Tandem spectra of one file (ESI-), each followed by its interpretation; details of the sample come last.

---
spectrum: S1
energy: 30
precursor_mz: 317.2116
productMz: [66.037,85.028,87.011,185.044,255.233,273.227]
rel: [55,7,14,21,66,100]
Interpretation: Ion formula probably C20H29O3-. Possibly formed in the source. Some main peaks are unassigned, so the spectrum may be mixed. Eluted at 1.9 min.

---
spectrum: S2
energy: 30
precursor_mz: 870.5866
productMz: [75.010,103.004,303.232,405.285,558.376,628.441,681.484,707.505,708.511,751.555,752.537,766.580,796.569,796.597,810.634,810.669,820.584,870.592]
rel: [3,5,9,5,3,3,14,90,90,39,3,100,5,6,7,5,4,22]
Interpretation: The ion is C47H85NO11P-. Another ion of the same compound would help confirm this. Eluted at 1.9 min.

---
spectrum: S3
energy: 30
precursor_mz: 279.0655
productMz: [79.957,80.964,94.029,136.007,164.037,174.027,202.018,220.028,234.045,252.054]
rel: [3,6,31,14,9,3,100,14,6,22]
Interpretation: Ion formula probably C9H15N2O6S-. Confidence 0.76. Eluted at 2.0 min.
Peak formulas, by exact mass: m/z 80.964 HO3S- | m/z 94.029 C5H4NO- | m/z 136.007 C3H6NO3S- | m/z 164.037 C5H10NO3S- | m/z 202.018 C7H8NO4S- (C2H7NO2 lost) | m/z 220.028 C7H10NO5S- (C2H5NO lost) | m/z 234.045 C8H12NO5S- (CH3NO lost) | m/z 252.054 C8H14NO6S- (HCN lost)

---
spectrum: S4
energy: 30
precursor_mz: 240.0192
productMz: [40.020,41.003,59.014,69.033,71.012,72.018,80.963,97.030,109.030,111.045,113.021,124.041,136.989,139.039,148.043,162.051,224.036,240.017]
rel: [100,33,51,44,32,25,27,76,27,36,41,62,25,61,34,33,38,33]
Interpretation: Fragments with one fitting formula: 97.030 C5H5O2-, 71.012 C3H3O2-, 59.014 C2H3O2-, 41.003 C2HO-, 40.020 C2H2N-. No confident formula. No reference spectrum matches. The spectrum may be mixed. Eluted at 2.0 min.

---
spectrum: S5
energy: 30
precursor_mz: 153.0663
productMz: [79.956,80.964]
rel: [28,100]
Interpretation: Ion formula probably C7H9N2O2-. A better scan would help confirm this. Some main peaks are unassigned, so the spectrum may be mixed. Eluted at 2.0 min.

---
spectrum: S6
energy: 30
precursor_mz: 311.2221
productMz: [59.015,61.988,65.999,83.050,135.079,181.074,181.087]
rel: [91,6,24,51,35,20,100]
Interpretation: Candidate ion formulas, none certain: C18H31O4-, score 0.74. The first would be C18H32O4 as [M-H]-. Assuming C18H31O4-: fragments: 181.087 C10H13O3-, 83.050 C5H7O-, 59.015 C2H3O2-. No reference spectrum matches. Eluted at 1.9 min.

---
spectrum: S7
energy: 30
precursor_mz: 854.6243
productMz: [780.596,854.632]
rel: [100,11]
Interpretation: The ion is C48H89NO9P-. Eluted at 1.9 min.

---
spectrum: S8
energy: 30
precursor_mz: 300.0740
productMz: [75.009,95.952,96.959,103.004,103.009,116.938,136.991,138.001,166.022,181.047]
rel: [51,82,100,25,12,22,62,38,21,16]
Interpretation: Fragments with one fitting formula: 103.004 C3H3O4-, 75.009 C2H3O3-. Candidate ion formulas, none certain: C9H18NO8S-, score 0.09. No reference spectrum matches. Eluted at 1.9 min.

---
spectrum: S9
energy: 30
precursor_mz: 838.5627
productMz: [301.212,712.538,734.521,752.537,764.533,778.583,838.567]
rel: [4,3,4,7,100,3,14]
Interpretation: Ion formula probably C46H81NO10P-. A better scan would help confirm this. Eluted at 1.9 min.

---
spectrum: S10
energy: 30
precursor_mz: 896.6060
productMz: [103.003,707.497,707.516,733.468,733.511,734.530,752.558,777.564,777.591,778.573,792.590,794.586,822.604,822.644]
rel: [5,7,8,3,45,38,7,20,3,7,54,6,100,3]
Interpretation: Ion formula probably C49H87NO11P-. Another ion of the same compound would help confirm this. Confidence 0.75. Eluted at 1.9 min.
Peak formulas, by exact mass: m/z 103.003 C3H3O4- | m/z 707.497 C41H72O7P- | m/z 752.558 C43H79NO7P- | m/z 777.564 C42H82O10P- | m/z 778.573 C45H81NO7P- | m/z 822.604 C47H85NO8P- (C2H2O3 lost)

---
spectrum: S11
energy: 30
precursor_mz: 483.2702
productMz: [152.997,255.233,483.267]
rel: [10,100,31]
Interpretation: Tentatively the lipid LPG 16:0 (C22H45O9P, [M-H]-). Confidence 0.65. Eluted at 1.9 min.
Peak formulas, by exact mass: m/z 152.997 C3H6O5P- | m/z 255.233 C16H31O2- | m/z 483.267 precursor

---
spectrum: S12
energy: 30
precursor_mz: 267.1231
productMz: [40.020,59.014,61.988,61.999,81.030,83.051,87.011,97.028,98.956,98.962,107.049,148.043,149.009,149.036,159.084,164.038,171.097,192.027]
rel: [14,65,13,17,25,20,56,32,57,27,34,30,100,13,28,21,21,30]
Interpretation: Ion formula probably C14H19O5-. This spectrum alone may not be enough to confirm it. Some main peaks are unassigned, so the spectrum may be mixed. The spectrum may be mixed. Eluted at 2.0 min.

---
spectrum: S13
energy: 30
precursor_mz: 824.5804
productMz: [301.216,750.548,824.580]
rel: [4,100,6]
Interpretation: The ion is C46H83NO9P-. Eluted at 1.9 min.

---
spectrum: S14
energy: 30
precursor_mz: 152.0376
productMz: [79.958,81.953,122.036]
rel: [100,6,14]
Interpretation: Ion formula probably C4H10NO3S-. Confidence 0.68. Eluted at 1.9 min.

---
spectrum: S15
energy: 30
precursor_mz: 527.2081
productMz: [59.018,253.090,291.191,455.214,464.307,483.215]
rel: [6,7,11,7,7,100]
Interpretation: Losses from the precursor: CO2 to 483.215. No confident formula. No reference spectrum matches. The spectrum may be mixed. Eluted at 1.9 min.

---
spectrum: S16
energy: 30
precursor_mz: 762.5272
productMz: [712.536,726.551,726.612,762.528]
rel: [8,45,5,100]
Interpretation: Likely the lipid HexCer 35:2;O3 (C41H77NO9, [M+Cl]-). Another ion of the same compound would help confirm this. Confidence 0.85. Eluted at 1.9 min.
Peak formulas, by exact mass: m/z 712.536 C40H74NO9- (CH3Cl lost) | m/z 726.551 C41H76NO9- (HCl lost) | m/z 762.528 precursor

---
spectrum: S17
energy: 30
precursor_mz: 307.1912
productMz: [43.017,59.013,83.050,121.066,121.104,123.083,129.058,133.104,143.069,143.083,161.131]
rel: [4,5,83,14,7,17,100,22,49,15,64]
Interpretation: Ion formula probably C18H27O4-. Some main peaks are unassigned, so the spectrum may be mixed. Eluted at 1.9 min.

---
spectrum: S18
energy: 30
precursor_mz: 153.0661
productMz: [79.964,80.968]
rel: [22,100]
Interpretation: Ion formula probably C7H9N2O2-. A better scan would help confirm this. Some main peaks are unassigned, so the spectrum may be mixed. Eluted at 2.0 min.

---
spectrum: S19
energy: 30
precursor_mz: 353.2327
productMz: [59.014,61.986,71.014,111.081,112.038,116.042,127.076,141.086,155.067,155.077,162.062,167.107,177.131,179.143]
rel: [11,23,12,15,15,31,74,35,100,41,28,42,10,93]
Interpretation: Ion formula probably C20H33O5-. Eluted at 2.0 min.

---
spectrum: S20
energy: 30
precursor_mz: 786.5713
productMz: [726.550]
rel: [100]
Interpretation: Ion formula probably C43H80NO11-. A better scan would help confirm this. Confidence 0.87. Eluted at 1.9 min.
Peak formulas, by exact mass: m/z 726.550 C41H76NO9- (C2H4O2 lost)

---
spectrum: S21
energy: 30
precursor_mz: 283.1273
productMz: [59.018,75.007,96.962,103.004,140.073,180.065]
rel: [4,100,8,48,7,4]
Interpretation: Fragments with one fitting formula: 140.073 C7H10NO2-, 103.004 C3H3O4-, 75.007 C2H3O3-. Candidate ion formulas, none certain: C13H19N2O5-, score 0.31. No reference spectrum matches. The spectrum may be mixed. Eluted at 2.0 min.

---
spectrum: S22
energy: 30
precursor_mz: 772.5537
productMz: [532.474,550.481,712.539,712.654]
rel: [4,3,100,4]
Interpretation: Ion formula probably C42H78NO11-. Confidence 0.83. Eluted at 1.9 min.
Peak formulas, by exact mass: m/z 712.539 C40H74NO9- (C2H4O2 lost)

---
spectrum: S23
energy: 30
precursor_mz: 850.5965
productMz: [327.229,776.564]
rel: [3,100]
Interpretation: Ion formula probably C48H85NO9P-. Eluted at 1.9 min.

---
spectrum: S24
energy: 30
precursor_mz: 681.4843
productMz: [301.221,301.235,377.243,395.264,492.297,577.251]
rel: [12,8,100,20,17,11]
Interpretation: Tentatively the lipid PA O-36:4 (C39H71O7P, [M-H]-). Confidence 0.57. Eluted at 1.9 min.
Peak formulas, by exact mass: m/z 377.243 C19H38O5P-

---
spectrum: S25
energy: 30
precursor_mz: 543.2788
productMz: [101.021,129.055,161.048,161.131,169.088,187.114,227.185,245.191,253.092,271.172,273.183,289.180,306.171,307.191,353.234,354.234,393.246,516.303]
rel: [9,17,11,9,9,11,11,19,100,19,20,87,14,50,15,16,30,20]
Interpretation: Ion formula probably C27H43O11-. Confidence 0.58. Eluted at 2.0 min.
Peak formulas, by exact mass: m/z 129.055 C6H9O3- | m/z 169.088 C9H13O3- | m/z 187.114 C13H15O- | m/z 245.191 C17H25O- | m/z 253.092 C9H17O8- | m/z 271.172 C18H23O2- | m/z 273.183 C18H25O2- | m/z 289.180 C18H25O3- | m/z 307.191 C18H27O4- | m/z 353.234 C20H33O5-

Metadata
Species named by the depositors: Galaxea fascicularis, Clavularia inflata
Acquired on: ABI Sciex 6600 TripleTOF
Study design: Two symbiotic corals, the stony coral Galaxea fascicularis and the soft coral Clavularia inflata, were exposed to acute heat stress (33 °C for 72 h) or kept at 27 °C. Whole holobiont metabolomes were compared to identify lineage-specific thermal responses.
Time: 72 h
Material: whole coral holobiont
Method: HILIC, negative mode
Treatment: control (27 °C)
Sample: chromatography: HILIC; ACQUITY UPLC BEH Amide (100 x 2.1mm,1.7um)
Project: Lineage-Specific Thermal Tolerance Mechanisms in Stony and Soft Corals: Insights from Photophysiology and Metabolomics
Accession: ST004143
